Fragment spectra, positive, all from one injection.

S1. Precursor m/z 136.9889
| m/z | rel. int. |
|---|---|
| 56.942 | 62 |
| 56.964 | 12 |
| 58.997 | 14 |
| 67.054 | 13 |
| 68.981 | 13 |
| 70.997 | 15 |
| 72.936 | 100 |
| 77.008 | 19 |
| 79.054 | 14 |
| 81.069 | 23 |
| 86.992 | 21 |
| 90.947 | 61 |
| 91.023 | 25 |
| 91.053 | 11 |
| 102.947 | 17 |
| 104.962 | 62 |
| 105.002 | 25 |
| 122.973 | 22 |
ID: Likely iron adduct ion: FeC2H9O3+. Estimated probability 0.97. RT 7.2 min.

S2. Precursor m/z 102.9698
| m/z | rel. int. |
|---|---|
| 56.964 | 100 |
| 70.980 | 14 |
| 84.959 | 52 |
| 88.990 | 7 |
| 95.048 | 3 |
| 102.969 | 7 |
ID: Likely calcium adduct ion: CaCH3O3+. Estimated probability 0.91. RT 7.2 min.

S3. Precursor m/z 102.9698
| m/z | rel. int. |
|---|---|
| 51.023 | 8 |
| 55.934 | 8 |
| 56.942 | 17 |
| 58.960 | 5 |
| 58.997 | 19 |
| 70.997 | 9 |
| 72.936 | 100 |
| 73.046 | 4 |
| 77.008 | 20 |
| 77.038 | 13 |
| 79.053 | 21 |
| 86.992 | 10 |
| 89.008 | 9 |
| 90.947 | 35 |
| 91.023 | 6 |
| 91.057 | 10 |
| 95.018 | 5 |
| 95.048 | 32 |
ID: Likely calcium adduct ion: CaCH3O3+. This scan alone may not settle the call. Estimated probability 0.89. RT 7.2 min.

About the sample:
Organism or sample type: Homo sapiens
Instrument: Orbitrap Fusion Lumos
Preparation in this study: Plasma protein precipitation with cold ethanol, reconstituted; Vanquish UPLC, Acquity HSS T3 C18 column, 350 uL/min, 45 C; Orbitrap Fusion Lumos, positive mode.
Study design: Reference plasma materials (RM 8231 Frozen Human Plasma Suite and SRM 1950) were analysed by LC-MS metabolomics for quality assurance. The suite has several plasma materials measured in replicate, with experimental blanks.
Method: C18 HSS T3, positive mode
Material: plasma (NIST SRM 1950)
Extract: cold ethanol protein precipitation
Data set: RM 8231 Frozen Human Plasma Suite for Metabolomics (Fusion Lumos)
